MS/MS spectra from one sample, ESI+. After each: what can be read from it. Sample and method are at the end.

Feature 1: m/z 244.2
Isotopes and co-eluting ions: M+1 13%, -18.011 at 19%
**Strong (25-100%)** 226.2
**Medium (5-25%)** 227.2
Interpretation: Best ion formula, uncertain: C13H26NO3+. A better scan would help confirm this. tR 31.6 min. CE 35.

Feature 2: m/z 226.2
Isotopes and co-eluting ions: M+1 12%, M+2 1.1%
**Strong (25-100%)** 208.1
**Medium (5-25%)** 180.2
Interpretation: Ion formula C13H24NO2+; adduct and structure open. This ion alone may not settle the call. tR 31.6 min. CE 35.

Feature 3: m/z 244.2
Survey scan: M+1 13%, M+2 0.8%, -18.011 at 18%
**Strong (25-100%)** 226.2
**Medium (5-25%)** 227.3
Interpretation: Best ion formula, uncertain: C13H26NO3+. A better scan would help confirm this. tR 31.7 min. CE 35.

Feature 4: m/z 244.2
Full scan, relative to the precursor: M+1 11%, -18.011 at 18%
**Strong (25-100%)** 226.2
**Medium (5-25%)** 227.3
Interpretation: Best ion formula, uncertain: C13H26NO3+. A better scan would help confirm this. tR 31.7 min. CE 35.

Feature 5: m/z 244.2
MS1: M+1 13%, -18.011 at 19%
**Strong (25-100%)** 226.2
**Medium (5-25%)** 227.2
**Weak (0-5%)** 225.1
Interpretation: Best ion formula, uncertain: C13H26NO3+. tR 31.7 min. CE 35.

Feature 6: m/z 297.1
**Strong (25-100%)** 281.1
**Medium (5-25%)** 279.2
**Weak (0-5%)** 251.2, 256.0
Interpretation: Likely siloxane background ion. A better scan would help confirm this. tR 33.0 min. CE 35.

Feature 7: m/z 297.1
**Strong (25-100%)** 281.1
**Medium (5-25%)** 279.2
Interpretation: Likely siloxane background ion. A better scan would help confirm this. tR 34.0 min. CE 35.

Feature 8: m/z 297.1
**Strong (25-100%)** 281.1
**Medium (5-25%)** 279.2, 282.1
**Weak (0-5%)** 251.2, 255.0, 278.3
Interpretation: Likely siloxane background ion. A better scan would help confirm this. tR 34.8 min. CE 35.

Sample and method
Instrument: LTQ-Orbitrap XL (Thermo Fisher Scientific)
Sample: blank injection
Data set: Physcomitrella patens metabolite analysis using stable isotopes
